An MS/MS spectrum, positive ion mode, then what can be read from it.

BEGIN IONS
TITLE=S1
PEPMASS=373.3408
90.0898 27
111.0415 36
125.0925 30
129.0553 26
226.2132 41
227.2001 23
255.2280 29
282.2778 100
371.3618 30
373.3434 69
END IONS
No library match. No confident formula. Losses from the precursor: C3H9NO2 to 282.2778. tR 5.9 min.

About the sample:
Species: Homo sapiens
Acquired on: maXis
Study design: Forensic study of skin chemistry from swabs of volunteers' hands (fingers and palm) and of their personal objects such as phones, keys and wallets. Samples come from many healthy volunteers, analysed by LC-MS/MS.
Preparation in this study: Moist swabs (50% ethanol) extracted in ethanol-water 1:1; reverse phase C18 LC, positive electrospray on a maXis Impact HD QTOF; amitriptyline as internal standard.
This injection: method: C18 reverse phase, ESI positive, maXis Impact HD; extract: ethanol-water (1:1); clinical group: healthy; material: skin swab, ring finger
Study: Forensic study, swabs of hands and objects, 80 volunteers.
